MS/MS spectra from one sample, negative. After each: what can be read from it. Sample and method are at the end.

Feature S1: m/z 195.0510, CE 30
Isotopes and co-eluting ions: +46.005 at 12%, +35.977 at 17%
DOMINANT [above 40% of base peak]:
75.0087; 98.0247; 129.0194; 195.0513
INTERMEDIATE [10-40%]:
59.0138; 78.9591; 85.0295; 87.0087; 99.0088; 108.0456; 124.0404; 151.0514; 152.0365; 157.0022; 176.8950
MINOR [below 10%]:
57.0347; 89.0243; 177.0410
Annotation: [M-H]- of C6H12O7; a weak lead is Gluconic acid, O=C(O)C(O)C(O)C(O)C(O)CO or something close to it. Eluted at 4.1 min.
Annotated peaks: 57.0347 C3H5O-; 59.0138 C2H3O2-; 75.0087 C2H3O3-; 85.0295 C4H5O2-; 87.0087 C3H3O3-; 89.0243 C3H5O3-; 99.0088 C4H3O3- (C2H8O4 lost); 129.0194 C5H5O4- (CH6O3 lost); 177.0410 C6H9O6- (H2O lost); 195.0513 precursor
Possible structures for C6H12O7 [M-H]- (probability): 36% Gluconic acid, O=C(O)C(O)C(O)C(O)C(O)CO; 64% other

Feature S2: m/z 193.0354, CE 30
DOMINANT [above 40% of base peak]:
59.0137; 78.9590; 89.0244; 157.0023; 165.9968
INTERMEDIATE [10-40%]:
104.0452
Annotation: The ion is C6H9O7-. This scan alone may not settle the call. The spectrum may be mixed. Eluted at 4.1 min.

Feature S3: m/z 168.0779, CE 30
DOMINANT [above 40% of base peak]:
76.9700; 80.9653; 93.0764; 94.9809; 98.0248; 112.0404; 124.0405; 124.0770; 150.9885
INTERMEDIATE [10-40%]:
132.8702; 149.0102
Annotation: C7H10N3O2-; most likely C7H11N3O2 as [M-H]-. No structure assigned. The spectrum may be mixed. Eluted at 4.1 min.

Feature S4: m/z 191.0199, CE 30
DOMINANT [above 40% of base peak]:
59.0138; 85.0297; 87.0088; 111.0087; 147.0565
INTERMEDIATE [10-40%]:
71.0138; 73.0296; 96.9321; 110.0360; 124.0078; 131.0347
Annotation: [M-H]- of C6H8O7; best candidate, uncertain: Citric acid, O=C(O)CC(O)(CC(=O)O)C(=O)O. The spectrum may be mixed. Eluted at 4.1 min.
Annotated peaks: 59.0138 C2H3O2-; 71.0138 C3H3O2-; 73.0296 C3H5O2-; 85.0297 C4H5O2-; 87.0088 C3H3O3-; 111.0087 C5H3O3- (CH4O4 lost)
Possible structures for C6H8O7 [M-H]- (probability): 62% Citric acid, O=C(O)CC(O)(CC(=O)O)C(=O)O; 5% 3,5,6-trihydroxy-4-oxooxane-2-carboxylic acid, O=C1C(O)C(O)OC(C(=O)O)C1O; 4% Isocitric acid, O=C(O)CC(C(=O)O)C(O)C(=O)O; 4% Glucaro-1,4-lactone, O=C1OC(C(O)C(=O)O)C(O)C1O; 25% other

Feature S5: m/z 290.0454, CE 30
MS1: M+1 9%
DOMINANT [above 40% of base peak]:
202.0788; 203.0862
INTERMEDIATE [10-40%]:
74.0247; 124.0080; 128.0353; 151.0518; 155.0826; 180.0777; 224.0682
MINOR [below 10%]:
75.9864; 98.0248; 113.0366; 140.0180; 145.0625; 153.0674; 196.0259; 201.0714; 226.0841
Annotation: By mass alone: 155.0826 C7H11N2O2-, 128.0353 C5H6NO3-, 98.0248 C4H4NO2-, 74.0247 C2H4NO2-. Commonly read as 74.0247 (glycinate), though other structures fit. Eluted at 4.1 min.

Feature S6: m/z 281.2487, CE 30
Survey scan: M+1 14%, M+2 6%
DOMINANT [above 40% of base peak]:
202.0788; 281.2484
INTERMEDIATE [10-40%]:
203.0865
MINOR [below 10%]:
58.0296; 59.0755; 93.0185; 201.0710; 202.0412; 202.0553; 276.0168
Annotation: The ion is C18H33O2-. Eluted at 4.1 min.

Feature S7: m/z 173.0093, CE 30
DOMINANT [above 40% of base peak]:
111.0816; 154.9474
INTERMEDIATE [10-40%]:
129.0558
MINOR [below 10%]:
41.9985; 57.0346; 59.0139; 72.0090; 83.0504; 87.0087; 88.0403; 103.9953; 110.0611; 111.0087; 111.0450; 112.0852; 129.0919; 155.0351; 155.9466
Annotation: C6H5O6-; most likely C6H6O6 as [M-H]-. No structure assigned. Much of the strong signal is not assigned to this ion. Eluted at 4.1 min.

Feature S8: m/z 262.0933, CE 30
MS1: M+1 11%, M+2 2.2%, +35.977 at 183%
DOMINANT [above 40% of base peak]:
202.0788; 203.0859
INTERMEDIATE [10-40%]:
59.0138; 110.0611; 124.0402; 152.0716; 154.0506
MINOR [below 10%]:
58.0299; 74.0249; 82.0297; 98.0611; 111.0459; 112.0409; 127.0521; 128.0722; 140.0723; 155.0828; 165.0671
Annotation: C10H16NO7-; most likely C10H17NO7 as [M-H]-. No structure assigned. Much of the strong signal is not assigned to this ion. Eluted at 4.1 min.

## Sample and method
Mass spectrometer: Thermo Orbitrap Exploris 120
Study design: Untargeted metabolomics of wild-type and CRISPR TIGAR-knockout HT-29 Cl.16E goblet-like colon cells grown in bicarbonate-free DMEM with dialyzed serum. The design compares knockout with wild type, three biological replicates each, to see effects on the pentose phosphate pathway.
Preparation in this study: Cells scraped in cold 80% methanol, sonicated, dried under nitrogen, reconstituted; HILIC (BEH Amide) negative-mode Orbitrap Exploris 120, m/z 70-1050, MS2 HCD; pooled QC injected every 10 runs.
Run type: pooled QC
This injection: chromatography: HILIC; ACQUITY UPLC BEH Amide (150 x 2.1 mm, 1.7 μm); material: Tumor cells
Study: Comparative Untargeted Metabolomics of TIGAR-Knockout and Control HT29 CL.16E Cells
